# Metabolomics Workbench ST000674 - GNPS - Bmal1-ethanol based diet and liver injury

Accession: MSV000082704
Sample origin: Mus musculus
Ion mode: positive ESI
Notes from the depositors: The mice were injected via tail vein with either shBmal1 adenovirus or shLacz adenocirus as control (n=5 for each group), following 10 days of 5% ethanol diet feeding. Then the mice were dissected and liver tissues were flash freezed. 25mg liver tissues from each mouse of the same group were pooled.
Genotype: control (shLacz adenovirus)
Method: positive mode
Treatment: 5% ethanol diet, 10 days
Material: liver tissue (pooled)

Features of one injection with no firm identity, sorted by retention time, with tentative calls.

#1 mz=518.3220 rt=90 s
- >25%: 459.2484 [C21H41NaO7P+]; 518.3214 [precursor]
- 5-25%: 146.9816 [C2H5NaO4P+]; 313.2729 [C19H37O3+]
Annotation: A weak lead: LPC 16:0, C24H50NO7P, [M+Na]+.

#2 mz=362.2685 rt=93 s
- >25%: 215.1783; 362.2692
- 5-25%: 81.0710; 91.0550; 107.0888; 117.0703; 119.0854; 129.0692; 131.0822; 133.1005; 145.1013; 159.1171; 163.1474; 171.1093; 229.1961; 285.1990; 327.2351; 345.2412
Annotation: Composition C22H36NO3+; not identified further. This scan alone may not settle the call.

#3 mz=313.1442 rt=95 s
- >25%: 91.0545 [C7H7+]; 149.0237 [C8H5O3+]; 205.0882
- 5-25%: 295.1793
Annotation: Likely Benzyl butyl phthalate, CCCCOC(=O)c1ccccc1C(=O)OCc1ccccc1 or a close isomer (C19H20O4, [M+H]+). Class: Benzene and substituted derivatives.
Possible structures for C19H20O4 [M+H]+ (probability): 0.45 Benzyl butyl phthalate, CCCCOC(=O)c1ccccc1C(=O)OCc1ccccc1 | 0.55 other

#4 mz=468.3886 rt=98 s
- >25%: 283.1755 [C12H27O7+]; 468.3895 [precursor]
- 5-25%: 89.0615; 133.0861; 177.1137; 451.3651 [C24H51O7+]
Annotation: [M+NH4]+ of C24H50O7; a weak lead is Hexaethylene glycol monododecyl ether, CCCCCCCCCCCCOCCOCCOCCOCCOCCOCCO or something close to it. Class: Organooxygen compounds.
Possible structures for C24H50O7 [M+NH4]+ (probability): 0.27 Hexaethylene glycol monododecyl ether, CCCCCCCCCCCCOCCOCCOCCOCCOCCOCCO | 0.04 CCCCCCCCCCC(C)OCCOCCOCCOCCOCCOCCO (in silico) | 0.03 CCCCCCCC(CCCC)OCCOCCOCCOCCOCCOCCO | 0.66 other

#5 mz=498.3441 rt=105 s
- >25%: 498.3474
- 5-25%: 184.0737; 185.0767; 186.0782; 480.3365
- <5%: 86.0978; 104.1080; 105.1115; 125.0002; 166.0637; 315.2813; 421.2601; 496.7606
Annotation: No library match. No confident formula. Losses from the precursor: H2O to 480.3365. By mass alone: 104.1080 C5H14NO+.

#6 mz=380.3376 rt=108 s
- >25%: 195.1223 [C8H19O5+]; 251.0458; 320.1980; 363.3096 [C20H43O5+]; 380.3376 [precursor]
- 5-25%: 89.0611; 133.0851; 151.0951; 177.1104; 319.1924
- <5%: 363.1742
Annotation: Likely 3,6,9,12-Tetraoxatetracosan-1-ol, CCCCCCCCCCCCOCCOCCOCCOCCO or a close isomer (C20H42O5, [M+NH4]+). Class: Organooxygen compounds. This scan alone may not settle the call.
Possible structures for C20H42O5 [M+NH4]+ (probability): 0.73 3,6,9,12-Tetraoxatetracosan-1-ol, CCCCCCCCCCCCOCCOCCOCCOCCO | 0.03 2-[2-[2-[2-(3-methylundecoxy)ethoxy]ethoxy]ethoxy]ethanol, CCCCCCCCC(C)CCOCCOCCOCCOCCO | 0.24 other

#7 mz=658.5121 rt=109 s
- >25%: 658.5100 [precursor]
- 5-25%: 133.0859 [C6H13O3+]; 459.2796 [C20H43O11+]
- <5%: 89.0608 [C4H9O2+]; 177.1127 [C8H17O4+]; 221.1398; 265.1622; 309.1886; 319.1970; 415.2498; 475.3024; 599.2951; 641.4814 [C33H69O11+]; 641.5079
Annotation: Best ion formula, uncertain: C33H72NO11+.
Possible structures for C33H68O11 [M+NH4]+ (probability): 0.28 CCCCCCCCCCCC(C)OCCOCCOCCOCCOCCOCCOCCOCCOCCOCCO | 0.10 C13-Alcohol-10-ethoxylate, CCCCCCCCCCCCCOCCOCCOCCOCCOCCOCCOCCOCCOCCOCCO | 0.62 other

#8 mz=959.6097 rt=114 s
- >25%: 480.3095; 959.6119 [precursor]
- 5-25%: 339.2899 [C21H39O3+]; 462.2986
Annotation: Best ion formula, uncertain: C46H93N2O14P2+. Class: Glycerophospholipids.

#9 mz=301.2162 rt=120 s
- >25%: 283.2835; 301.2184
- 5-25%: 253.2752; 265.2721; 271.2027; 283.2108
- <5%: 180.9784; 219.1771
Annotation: Best ion formula, uncertain: C20H29O2+. The call may need more than this one scan.

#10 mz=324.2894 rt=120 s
- >25%: 191.1799 [C14H23+]; 289.2539 [C20H33O+]; 324.2893 [precursor]
- 5-25%: 109.1033; 133.1037; 135.1156; 223.1106; 279.0922; 306.2793 [C20H36NO+]; 307.1734; 307.2620 [C20H35O2+]
- <5%: 62.0606; 95.0851 [C7H11+]; 121.1023 [C9H13+]; 181.0926; 215.1809; 271.2450; 289.1607
Annotation: Likely formula C20H34O2 ([M+NH4]+, ion C20H38NO2+).

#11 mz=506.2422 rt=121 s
- >25%: 321.0299 [C11H15O7P2+]; 377.0923 [C15H23O7P2+]; 433.1554 [C19H31O7P2+]; 489.2176 [C23H39O7P2+]
- 5-25%: 147.0209 [C5H8O3P+]; 506.2441 [precursor]
Annotation: Likely formula C23H38O7P2 ([M+NH4]+, ion C23H42NO7P2+).
Possible structures for C23H38O7P2 [M+NH4]+ (probability): 0.18 CC(C)(C)c1cc(C(C)(C)C)c(OP2OCC3(CO2)COP(=O)(O)OC3)c(C(C)(C)C)c1 (in silico) | 0.82 other

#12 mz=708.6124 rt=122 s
- >25%: 178.1234 [C11H16NO+]; 282.2812 [C18H36NO+]; 300.2898 [C18H38NO2+]; 708.6130 [precursor]
- 5-25%: 184.0732 [C9H12O4+•]; 252.2726; 473.2654; 532.3211; 532.3443; 617.1683; 648.1835; 648.4117; 650.4153; 673.3763; 691.3428; 691.3679
- <5%: 539.2905; 690.4094
Annotation: Best ion formula, uncertain: C43H82NO6+. The call may need more than this one scan.

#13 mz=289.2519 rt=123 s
- >25%: 191.1787 [C14H23+]; 289.2488
- 5-25%: 121.1036; 135.1138; 254.2136
- <5%: 93.0773; 95.0904; 135.1208; 137.1304; 157.1020; 271.2499
Annotation: Composition C20H33O+; not identified further. This scan alone may not settle the call.

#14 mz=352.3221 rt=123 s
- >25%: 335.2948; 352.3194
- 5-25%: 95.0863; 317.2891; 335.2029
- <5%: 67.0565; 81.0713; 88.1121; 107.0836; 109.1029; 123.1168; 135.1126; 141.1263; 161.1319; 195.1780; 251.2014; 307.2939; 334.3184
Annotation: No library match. Candidate ion formulas, none certain: C22H42NO2+ 0.78. Top candidate: [M+H]+ of C22H41NO2. Assuming C22H42NO2+: main product ions: 335.2948 C22H39O2+, 251.2014 C16H27O2+, 161.1319 C12H17+, 123.1168 C9H15+, 95.0863 C7H11+, 88.1121 C5H14N+.

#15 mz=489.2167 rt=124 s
- >25%: 321.0281 [C11H15O7P2+]; 377.0909 [C15H23O7P2+]; 433.1537 [C19H31O7P2+]; 489.2149 [precursor]
- 5-25%: 147.0205 [C5H8O3P+]
- <5%: 175.0158 [C6H8O4P+]; 241.0612
Annotation: Best ion formula, uncertain: C23H39O7P2+. Another ion of the same compound would help confirm this.

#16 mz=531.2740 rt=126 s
- >25%: 119.0862 [C9H11+]; 531.2743 [precursor]
- 5-25%: 133.0650 [C9H9O+]; 397.2010 [C24H29O5+]; 411.1792 [C24H27O6+]
- <5%: 235.1478 [C18H19+]; 243.1026; 263.1279 [C15H19O4+]; 307.1179 [C16H19O6+]
Annotation: Best ion formula, uncertain: C33H39O6+. Another ion of the same compound would help confirm this.

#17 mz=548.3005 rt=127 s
- >25%: 119.0862 [C9H11+]; 531.2740 [C33H39O6+]; 548.3010 [precursor]
- 5-25%: 133.0655 [C9H9O+]; 263.1288 [C15H19O4+]; 307.1187 [C16H19O6+]; 397.2024 [C24H29O5+]; 411.1817 [C24H27O6+]
- <5%: 235.1483 [C18H19+]; 243.1015
Annotation: Likely formula C33H38O6 ([M+NH4]+, ion C33H42NO6+).

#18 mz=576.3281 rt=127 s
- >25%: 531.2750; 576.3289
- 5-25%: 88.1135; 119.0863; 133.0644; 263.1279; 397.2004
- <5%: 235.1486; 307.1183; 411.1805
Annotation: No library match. Candidate ion formulas, none certain: C28H51NO9P+ 0.40. By mass alone: 119.0863 C9H11+.

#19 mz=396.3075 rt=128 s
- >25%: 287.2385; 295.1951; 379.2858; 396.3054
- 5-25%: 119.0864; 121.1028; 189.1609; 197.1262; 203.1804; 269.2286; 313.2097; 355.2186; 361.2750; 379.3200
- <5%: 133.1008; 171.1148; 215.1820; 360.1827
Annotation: Composition C23H42NO4+; not identified further.

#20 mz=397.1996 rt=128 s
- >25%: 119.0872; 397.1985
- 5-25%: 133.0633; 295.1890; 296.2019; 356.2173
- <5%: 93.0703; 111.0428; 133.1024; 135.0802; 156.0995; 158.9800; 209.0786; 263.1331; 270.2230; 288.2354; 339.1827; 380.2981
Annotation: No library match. No confident formula. By mass alone: 133.1024 C10H13+, 93.0703 C7H9+.

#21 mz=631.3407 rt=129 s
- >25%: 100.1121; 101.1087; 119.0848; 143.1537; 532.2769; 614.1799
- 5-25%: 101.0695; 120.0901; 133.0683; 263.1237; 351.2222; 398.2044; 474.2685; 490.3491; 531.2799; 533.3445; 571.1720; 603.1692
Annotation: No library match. No confident formula. By mass alone: 143.1537 C8H19N2+, 100.1121 C6H14N+.

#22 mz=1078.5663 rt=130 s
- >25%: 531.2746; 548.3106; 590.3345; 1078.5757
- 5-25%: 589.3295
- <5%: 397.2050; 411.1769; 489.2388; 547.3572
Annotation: Best ion formula, uncertain: C66H80NO12+. Another ion of the same compound would help confirm this. Some main peaks are unassigned, so the spectrum may be mixed.

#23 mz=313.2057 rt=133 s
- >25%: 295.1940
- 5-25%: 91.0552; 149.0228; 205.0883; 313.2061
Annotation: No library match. Candidate ion formulas, none certain: C15H29N4OS+ 0.10. By mass alone: 91.0552 C7H7+.

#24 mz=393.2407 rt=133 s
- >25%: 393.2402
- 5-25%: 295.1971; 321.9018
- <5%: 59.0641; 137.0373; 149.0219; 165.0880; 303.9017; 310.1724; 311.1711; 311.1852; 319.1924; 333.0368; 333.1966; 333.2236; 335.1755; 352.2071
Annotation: Composition C21H38KO4+; not identified further. Another ion of the same compound would help confirm this.

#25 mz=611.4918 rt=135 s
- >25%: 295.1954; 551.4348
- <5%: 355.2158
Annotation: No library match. Candidate ion formulas, none certain: C42H63N2O+ 0.09.
